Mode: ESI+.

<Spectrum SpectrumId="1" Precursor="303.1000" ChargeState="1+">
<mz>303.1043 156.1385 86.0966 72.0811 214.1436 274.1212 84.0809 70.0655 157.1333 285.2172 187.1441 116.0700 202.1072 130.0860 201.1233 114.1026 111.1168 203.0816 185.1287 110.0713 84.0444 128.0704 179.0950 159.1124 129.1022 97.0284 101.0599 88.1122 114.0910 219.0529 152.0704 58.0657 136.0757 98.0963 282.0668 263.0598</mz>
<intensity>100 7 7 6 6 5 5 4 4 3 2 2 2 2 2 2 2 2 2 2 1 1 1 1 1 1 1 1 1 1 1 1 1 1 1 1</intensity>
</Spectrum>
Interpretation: Small ions: 116.0700 C5H10NO2+, 111.1168 C8H15+, 98.0963 C6H12N+, 88.1122 C5H14N+, 86.0966 C5H12N+, 84.0809 C5H10N+, 84.0444 C4H6NO+, 72.0811 C4H10N+, 70.0655 C4H8N+, 58.0657 C3H8N+. No confident formula. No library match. Retention time: 0.6 min.

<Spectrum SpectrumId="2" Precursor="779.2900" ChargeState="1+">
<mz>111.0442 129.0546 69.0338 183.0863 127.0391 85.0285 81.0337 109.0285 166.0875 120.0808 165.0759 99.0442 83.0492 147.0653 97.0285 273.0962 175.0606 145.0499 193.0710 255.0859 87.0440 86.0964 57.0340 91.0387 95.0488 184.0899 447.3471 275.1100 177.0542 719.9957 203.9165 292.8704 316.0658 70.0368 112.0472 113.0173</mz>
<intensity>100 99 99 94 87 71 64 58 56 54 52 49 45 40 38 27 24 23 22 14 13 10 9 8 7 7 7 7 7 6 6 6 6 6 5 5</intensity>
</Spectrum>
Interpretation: Small ions: 120.0808 C8H10N+, 91.0387 C3H7O3+, 87.0440 C4H7O2+, 86.0964 C5H12N+, 85.0285 C4H5O2+, 69.0338 C4H5O+, 57.0340 C3H5O+. No confident formula. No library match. Retention time: 0.5 min.

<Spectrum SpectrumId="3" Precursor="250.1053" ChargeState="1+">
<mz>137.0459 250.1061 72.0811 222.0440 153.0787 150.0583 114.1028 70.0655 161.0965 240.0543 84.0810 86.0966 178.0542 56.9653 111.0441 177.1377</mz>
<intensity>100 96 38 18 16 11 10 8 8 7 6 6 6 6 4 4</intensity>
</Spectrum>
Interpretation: The ion is C11H17NNaO4+. Another ion of the same compound would help confirm this. Retention time: 0.6 min.

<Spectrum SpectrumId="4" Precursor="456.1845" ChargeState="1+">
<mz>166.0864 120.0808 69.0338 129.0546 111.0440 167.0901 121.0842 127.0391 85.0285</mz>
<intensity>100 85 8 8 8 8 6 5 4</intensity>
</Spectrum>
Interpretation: Ion formula probably C21H30NO10+. Likely class: Carboxylic acids and derivatives. Retention time: 0.5 min.
Peaks:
- 69.0338 C4H5O+
- 85.0285 C4H5O2+
- 111.0440 C6H7O2+
- 120.0808 C8H10N+
- 127.0391 C6H7O3+
- 129.0546 C6H9O3+
- 166.0864 C9H12NO2+

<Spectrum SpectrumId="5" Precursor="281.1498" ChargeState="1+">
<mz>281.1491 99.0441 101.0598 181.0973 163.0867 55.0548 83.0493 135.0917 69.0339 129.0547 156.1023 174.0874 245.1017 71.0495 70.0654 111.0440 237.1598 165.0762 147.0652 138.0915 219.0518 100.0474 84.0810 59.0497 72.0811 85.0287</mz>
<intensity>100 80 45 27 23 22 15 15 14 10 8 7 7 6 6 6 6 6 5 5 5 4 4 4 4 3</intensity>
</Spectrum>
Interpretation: Ion C14H21N2O4+, likely [M+H]+ of C14H20N2O4; structure open. Retention time: 0.6 min.
Peaks:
- 55.0548 C4H7+
- 59.0497 C3H7O+
- 69.0339 C4H5O+
- 70.0654 C4H8N+
- 71.0495 C4H7O+
- 72.0811 C4H10N+
- 83.0493 C5H7O+
- 84.0810 C5H10N+
- 85.0287 C4H5O2+
- 99.0441 C5H7O2+
- 101.0598 C5H9O2+
- 111.0440 C6H7O2+
- 129.0547 C6H9O3+
- 135.0917 C8H11N2+
- 138.0915 C8H12NO+
- 147.0652 C6H11O4+
- 156.1023 C8H14NO2+
- 163.0867 C9H11N2O+
- 181.0973 C9H13N2O2+
- 237.1598 C13H21N2O2+
- 281.1491 C14H21N2O4+ precursor

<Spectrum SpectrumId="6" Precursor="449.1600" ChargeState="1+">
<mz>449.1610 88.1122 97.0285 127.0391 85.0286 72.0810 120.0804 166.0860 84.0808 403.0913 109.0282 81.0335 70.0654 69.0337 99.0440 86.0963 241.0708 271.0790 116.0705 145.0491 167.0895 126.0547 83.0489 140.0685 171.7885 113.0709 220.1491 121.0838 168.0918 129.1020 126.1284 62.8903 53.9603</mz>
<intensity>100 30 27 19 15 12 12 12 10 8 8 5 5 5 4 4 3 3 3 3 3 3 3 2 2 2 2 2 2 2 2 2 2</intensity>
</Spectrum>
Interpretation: Small ions: 126.1284 C8H16N+, 120.0804 C8H10N+, 116.0705 C5H10NO2+, 113.0709 C5H9N2O+, 88.1122 C5H14N+, 86.0963 C5H12N+, 85.0286 C4H5O2+, 84.0808 C5H10N+, 72.0810 C4H10N+, 70.0654 C4H8N+. Tentative formulas, best first: C18H29N2O9S+ (score 0.09, explains 100%). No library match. Retention time: 0.6 min.

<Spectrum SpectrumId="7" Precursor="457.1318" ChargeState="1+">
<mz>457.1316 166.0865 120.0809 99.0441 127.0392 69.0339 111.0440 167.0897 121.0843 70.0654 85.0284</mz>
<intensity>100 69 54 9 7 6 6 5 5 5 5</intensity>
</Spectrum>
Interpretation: Small ions: 120.0809 C8H10N+, 85.0284 C4H5O2+, 70.0654 C4H8N+, 69.0339 C4H5O+. No confident formula. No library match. Retention time: 0.6 min.

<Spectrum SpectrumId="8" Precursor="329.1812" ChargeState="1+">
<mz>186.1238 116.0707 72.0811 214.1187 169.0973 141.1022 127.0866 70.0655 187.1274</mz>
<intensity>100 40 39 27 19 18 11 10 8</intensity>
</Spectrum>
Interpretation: [M+H]+ of C14H24N4O5; a weak lead is Asn-Val-Pro, CC(C)C(NC(=O)C(N)CC(N)=O)C(=O)N1CCCC1C(=O)O or something close to it. Likely class: Carboxylic acids and derivatives. Retention time: 0.6 min.
Structure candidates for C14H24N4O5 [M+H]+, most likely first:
- Asn-Val-Pro, CC(C)C(NC(=O)C(N)CC(N)=O)C(=O)N1CCCC1C(=O)O, p=0.61
- something else, p=0.39
Peaks:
- 70.0655 C4H8N+
- 72.0811 C4H10N+
- 116.0707 C5H10NO2+
- 127.0866 C6H11N2O+
- 141.1022 C7H13N2O+
- 169.0973 C8H13N2O2+
- 186.1238 C8H16N3O2+
- 214.1187 C9H16N3O3+

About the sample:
Organism: Rattus norvegicus
Mass spectrometer: Q Exactive
Material: feces
Data set: ONR RatStudy
